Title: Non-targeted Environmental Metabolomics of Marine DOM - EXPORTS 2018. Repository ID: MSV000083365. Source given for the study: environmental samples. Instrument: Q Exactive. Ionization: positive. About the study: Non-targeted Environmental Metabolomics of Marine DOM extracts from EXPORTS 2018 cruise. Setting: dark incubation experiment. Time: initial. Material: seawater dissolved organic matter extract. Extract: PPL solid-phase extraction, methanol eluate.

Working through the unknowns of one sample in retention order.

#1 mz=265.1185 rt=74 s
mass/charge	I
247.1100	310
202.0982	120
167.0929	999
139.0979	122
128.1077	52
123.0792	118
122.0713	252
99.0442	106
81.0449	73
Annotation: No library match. No confident formula. By mass alone: 139.0979 C6H11N4+, 122.0713 C6H8N3+, 99.0442 C5H7O2+, 81.0449 C4H5N2+.

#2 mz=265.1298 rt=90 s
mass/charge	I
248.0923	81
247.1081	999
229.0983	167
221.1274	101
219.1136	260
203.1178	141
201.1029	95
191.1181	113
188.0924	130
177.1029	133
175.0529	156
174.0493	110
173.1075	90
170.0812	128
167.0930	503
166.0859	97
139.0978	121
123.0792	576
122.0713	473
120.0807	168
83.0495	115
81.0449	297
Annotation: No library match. No confident formula. By mass alone: 173.1075 C11H13N2+, 170.0812 C8H12NO3+, 167.0930 C7H11N4O+, 139.0978 C6H11N4+, 122.0713 C6H8N3+, 120.0807 C8H10N+, 83.0495 C5H7O+, 81.0449 C4H5N2+.

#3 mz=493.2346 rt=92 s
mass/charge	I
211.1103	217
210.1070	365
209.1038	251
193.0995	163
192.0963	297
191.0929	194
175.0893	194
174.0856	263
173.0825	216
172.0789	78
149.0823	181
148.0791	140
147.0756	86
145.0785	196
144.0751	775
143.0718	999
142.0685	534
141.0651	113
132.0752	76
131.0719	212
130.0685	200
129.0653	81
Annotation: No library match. No confident formula. By mass alone: 173.0825 C9H9N4+, 149.0823 C7H9N4+.

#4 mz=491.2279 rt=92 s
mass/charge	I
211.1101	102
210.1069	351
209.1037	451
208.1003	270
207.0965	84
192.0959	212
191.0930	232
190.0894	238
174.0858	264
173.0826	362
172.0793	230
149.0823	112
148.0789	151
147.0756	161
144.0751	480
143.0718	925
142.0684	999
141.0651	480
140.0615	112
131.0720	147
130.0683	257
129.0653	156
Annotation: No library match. No confident formula. By mass alone: 173.0826 C9H9N4+, 149.0823 C7H9N4+.

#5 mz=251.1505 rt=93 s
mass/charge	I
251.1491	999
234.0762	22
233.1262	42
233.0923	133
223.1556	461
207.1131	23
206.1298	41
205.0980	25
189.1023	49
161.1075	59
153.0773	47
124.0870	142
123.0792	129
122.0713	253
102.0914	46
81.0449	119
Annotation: Ion C12H19N4O2+, likely [M+H]+ of C12H18N4O2; structure open. (p = 0.74).
Peaks: 251.1491: C12H19N4O2+ (precursor) | 223.1556: C11H19N4O+ (loss of CO) | 207.1131: C11H15N2O2+ (loss of CH4N2) | 206.1298: C11H16N3O+ (loss of CH3NO) | 205.0980: C11H13N2O2+ (loss of CH6N2) | 189.1023: C11H13N2O+ (loss of CH6N2O) | 161.1075: C10H13N2+ (loss of C2H6N2O2) | 153.0773: C6H9N4O+ (loss of C6H10O) | 124.0870: C6H10N3+ | 123.0792: C6H9N3+• | 122.0713: C6H8N3+ | 102.0914: C5H12NO+ | 81.0449: C4H5N2+
Candidates for C12H18N4O2 [M+H]+, with the chance of each: CC(=CCCO)N(C=O)Cc1cnc(C)nc1N 30% | CCC(=O)C(C)N(C=O)Cc1cnc(C)nc1N (in silico) 6% | none of these 64%

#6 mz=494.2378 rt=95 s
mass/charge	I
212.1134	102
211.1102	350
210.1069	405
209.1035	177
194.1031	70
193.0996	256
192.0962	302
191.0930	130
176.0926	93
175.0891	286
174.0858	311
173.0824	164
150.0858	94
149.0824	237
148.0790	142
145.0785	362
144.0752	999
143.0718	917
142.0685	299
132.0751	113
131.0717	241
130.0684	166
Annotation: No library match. No confident formula. By mass alone: 173.0824 C9H9N4+, 149.0824 C7H9N4+.

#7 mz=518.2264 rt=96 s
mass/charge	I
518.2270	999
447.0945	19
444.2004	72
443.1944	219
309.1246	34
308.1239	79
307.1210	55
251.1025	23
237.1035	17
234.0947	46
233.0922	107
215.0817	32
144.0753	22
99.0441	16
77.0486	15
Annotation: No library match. No confident formula. Precursor loses C2H5NO2 to 443.1944. By mass alone: 99.0441 C5H7O2+.

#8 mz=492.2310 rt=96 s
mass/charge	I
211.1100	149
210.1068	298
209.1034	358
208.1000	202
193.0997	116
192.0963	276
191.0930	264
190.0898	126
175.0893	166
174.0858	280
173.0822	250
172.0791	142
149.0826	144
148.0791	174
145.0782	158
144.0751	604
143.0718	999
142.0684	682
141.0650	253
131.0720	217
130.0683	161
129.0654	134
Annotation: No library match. No confident formula. By mass alone: 173.0822 C9H9N4+, 149.0826 C7H9N4+, 129.0654 C5H9N2O2+.
